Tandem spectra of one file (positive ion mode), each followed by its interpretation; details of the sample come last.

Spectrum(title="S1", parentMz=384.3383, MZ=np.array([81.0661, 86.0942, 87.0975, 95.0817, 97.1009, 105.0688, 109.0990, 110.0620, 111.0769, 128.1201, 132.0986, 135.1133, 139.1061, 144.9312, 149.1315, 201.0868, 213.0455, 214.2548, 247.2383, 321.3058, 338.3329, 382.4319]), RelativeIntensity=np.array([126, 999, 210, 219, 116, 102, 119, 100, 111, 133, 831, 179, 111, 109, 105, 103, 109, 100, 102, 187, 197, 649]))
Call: Mass differences fit CH2O2 to 338.3329. Small ions: 149.1315 C11H17+, 97.1009 C7H13+. Observed at 8.6 min.

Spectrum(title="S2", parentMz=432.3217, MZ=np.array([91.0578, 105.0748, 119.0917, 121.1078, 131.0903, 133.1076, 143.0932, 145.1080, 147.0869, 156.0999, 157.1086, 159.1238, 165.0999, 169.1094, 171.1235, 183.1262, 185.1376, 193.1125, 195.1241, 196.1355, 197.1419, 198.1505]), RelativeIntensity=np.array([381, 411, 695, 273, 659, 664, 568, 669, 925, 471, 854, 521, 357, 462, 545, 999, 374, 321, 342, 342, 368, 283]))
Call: Small ions: 171.1235 C7H15N4O+, 145.1080 C5H13N4O+. Observed at 9.2 min.

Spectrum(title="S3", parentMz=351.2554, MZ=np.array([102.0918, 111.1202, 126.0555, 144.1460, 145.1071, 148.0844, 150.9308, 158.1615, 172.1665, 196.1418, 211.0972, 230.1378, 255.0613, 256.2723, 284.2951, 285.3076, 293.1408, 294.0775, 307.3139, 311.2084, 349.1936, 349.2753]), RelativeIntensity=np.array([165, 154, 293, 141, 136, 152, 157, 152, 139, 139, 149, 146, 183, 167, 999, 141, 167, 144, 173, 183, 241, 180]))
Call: Small ions: 126.0555 C6H8NO2+, 102.0918 C5H12NO+. Observed at 9.5 min.

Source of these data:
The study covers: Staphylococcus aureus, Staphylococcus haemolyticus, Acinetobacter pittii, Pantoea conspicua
MS platform: maXis
Run details: method: C18 reversed phase, positive mode, maXis Impact; material: bacterial isolate extract; extract: 50% methanol
Project: Metabolome vs Metagenome Project
